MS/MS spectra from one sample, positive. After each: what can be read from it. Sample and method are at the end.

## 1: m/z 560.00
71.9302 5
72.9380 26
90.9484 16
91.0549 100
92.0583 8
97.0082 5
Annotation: Reads as inorganic or metal-containing ion. A better scan would help confirm this. Estimated probability 0.78. RT 6.6 min.

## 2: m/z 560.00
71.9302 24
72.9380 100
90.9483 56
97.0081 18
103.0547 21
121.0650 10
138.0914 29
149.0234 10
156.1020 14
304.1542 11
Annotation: Reads as inorganic or metal-containing ion. Estimated probability 0.80. RT 7.0 min.

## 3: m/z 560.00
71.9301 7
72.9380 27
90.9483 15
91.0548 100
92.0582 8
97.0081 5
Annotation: Reads as inorganic or metal-containing ion. A better scan would help confirm this. Estimated probability 0.78. RT 6.6 min.

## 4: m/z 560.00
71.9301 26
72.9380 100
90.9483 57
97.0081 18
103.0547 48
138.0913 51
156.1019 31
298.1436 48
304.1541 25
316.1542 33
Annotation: Reads as inorganic or metal-containing ion. A better scan would help confirm this. Estimated probability 0.78. RT 6.9 min.

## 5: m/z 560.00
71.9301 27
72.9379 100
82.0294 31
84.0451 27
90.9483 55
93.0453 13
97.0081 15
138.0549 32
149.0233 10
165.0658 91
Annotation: Reads as inorganic or metal-containing ion. Estimated probability 0.80. RT 6.4 min.

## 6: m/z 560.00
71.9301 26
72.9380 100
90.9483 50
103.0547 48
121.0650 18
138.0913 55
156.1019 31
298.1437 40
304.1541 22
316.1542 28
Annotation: Reads as inorganic or metal-containing ion. A better scan would help confirm this. Estimated probability 0.78. RT 6.8 min.

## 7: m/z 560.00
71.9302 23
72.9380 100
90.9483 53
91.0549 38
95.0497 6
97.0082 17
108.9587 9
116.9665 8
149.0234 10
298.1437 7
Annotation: Reads as inorganic or metal-containing ion. Estimated probability 0.80. RT 6.7 min.

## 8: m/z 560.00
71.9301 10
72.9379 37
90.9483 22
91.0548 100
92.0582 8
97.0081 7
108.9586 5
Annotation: Reads as inorganic or metal-containing ion. A better scan would help confirm this. Estimated probability 0.78. RT 6.5 min.

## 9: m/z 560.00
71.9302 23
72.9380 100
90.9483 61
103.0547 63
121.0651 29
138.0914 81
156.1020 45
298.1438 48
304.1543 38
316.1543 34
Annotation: Reads as inorganic or metal-containing ion. A better scan would help confirm this. Estimated probability 0.78. RT 7.0 min.

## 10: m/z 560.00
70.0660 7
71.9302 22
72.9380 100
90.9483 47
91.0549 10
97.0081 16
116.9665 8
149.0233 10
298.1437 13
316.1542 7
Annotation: Reads as inorganic or metal-containing ion. Estimated probability 0.80. RT 6.7 min.

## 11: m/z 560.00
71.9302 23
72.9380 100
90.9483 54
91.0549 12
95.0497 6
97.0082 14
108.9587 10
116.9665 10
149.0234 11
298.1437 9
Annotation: Reads as inorganic or metal-containing ion. Estimated probability 0.80. RT 6.7 min.

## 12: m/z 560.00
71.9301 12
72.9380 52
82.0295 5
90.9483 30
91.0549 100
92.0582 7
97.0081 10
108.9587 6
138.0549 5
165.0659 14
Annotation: Reads as inorganic or metal-containing ion. A better scan would help confirm this. Estimated probability 0.78. RT 6.4 min.

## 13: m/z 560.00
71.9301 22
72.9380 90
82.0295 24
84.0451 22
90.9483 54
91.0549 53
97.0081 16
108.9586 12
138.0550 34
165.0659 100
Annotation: Reads as inorganic or metal-containing ion. A better scan would help confirm this. Estimated probability 0.78. RT 6.4 min.

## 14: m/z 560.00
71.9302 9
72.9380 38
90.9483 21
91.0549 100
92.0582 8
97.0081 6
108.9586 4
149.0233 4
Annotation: Reads as inorganic or metal-containing ion. A better scan would help confirm this. Estimated probability 0.78. RT 6.5 min.

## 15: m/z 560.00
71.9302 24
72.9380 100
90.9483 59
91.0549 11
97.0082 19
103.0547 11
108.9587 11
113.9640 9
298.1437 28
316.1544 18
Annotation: Reads as inorganic or metal-containing ion. Estimated probability 0.80. RT 6.7 min.

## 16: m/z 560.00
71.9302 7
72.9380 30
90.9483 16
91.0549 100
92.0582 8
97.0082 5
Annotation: Reads as inorganic or metal-containing ion. A better scan would help confirm this. Estimated probability 0.78. RT 6.6 min.

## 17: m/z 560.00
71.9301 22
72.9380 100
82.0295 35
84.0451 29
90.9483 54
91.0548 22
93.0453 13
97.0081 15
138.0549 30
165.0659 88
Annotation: Reads as inorganic or metal-containing ion. A better scan would help confirm this. Estimated probability 0.78. RT 6.4 min.

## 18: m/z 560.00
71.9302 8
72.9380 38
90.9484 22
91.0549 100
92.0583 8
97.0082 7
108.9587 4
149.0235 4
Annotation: Reads as inorganic or metal-containing ion. A better scan would help confirm this. Estimated probability 0.78. RT 6.6 min.

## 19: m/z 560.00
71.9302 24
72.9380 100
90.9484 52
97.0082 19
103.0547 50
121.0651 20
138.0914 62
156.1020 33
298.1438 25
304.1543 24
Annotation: Reads as inorganic or metal-containing ion. A better scan would help confirm this. Estimated probability 0.78. RT 7.0 min.

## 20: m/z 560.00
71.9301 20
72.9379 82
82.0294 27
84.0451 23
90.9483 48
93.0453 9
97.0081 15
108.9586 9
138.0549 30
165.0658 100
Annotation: Reads as inorganic or metal-containing ion. A better scan would help confirm this. Estimated probability 0.78. RT 6.3 min.

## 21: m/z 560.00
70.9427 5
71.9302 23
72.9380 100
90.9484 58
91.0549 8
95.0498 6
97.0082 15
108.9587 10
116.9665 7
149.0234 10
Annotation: Reads as inorganic or metal-containing ion. Estimated probability 0.80. RT 7.0 min.

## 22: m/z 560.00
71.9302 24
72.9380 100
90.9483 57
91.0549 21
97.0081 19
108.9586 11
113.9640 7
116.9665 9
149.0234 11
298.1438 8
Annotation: Reads as inorganic or metal-containing ion. Estimated probability 0.80. RT 6.7 min.

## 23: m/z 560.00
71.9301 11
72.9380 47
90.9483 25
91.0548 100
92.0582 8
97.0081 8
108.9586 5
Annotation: Reads as inorganic or metal-containing ion. A better scan would help confirm this. Estimated probability 0.78. RT 6.5 min.

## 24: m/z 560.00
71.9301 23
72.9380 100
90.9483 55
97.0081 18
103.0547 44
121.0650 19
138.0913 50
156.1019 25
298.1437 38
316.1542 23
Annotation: Reads as inorganic or metal-containing ion. A better scan would help confirm this. Estimated probability 0.78. RT 6.8 min.

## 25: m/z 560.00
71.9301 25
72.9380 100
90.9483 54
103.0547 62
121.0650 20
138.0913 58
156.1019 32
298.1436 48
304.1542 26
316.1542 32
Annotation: Reads as inorganic or metal-containing ion. A better scan would help confirm this. Estimated probability 0.78. RT 6.9 min.

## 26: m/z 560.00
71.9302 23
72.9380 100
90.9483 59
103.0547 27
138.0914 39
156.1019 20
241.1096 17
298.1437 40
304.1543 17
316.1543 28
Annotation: Reads as inorganic or metal-containing ion. A better scan would help confirm this. Estimated probability 0.78. RT 6.8 min.

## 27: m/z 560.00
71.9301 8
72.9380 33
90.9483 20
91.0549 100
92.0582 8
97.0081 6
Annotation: Reads as inorganic or metal-containing ion. A better scan would help confirm this. Estimated probability 0.78. RT 6.5 min.

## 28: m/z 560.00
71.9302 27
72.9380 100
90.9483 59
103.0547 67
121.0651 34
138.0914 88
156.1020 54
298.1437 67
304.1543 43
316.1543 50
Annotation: Reads as inorganic or metal-containing ion. A better scan would help confirm this. Estimated probability 0.78. RT 6.9 min.

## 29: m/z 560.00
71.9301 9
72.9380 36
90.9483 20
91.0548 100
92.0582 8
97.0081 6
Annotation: Reads as inorganic or metal-containing ion. A better scan would help confirm this. Estimated probability 0.78. RT 6.5 min.

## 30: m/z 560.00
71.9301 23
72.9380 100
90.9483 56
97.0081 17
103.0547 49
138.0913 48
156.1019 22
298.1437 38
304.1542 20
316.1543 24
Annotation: Reads as inorganic or metal-containing ion. A better scan would help confirm this. Estimated probability 0.78. RT 6.9 min.

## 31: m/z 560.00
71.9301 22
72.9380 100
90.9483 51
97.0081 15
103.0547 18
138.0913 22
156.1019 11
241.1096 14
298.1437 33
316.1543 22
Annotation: Reads as inorganic or metal-containing ion. Estimated probability 0.80. RT 6.8 min.

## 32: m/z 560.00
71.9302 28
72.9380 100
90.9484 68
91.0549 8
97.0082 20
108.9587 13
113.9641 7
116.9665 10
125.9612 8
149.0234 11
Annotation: Reads as inorganic or metal-containing ion. Estimated probability 0.80. RT 7.0 min.

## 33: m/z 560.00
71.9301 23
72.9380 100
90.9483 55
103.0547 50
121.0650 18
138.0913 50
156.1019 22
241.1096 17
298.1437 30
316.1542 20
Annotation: Reads as inorganic or metal-containing ion. A better scan would help confirm this. Estimated probability 0.78. RT 6.8 min.

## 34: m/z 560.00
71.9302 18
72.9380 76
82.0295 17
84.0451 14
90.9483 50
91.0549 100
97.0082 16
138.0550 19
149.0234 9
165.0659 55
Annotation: Reads as inorganic or metal-containing ion. A better scan would help confirm this. Estimated probability 0.78. RT 6.4 min.

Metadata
Mass spectrometer: Q Exactive
This injection: run type: standard
Study: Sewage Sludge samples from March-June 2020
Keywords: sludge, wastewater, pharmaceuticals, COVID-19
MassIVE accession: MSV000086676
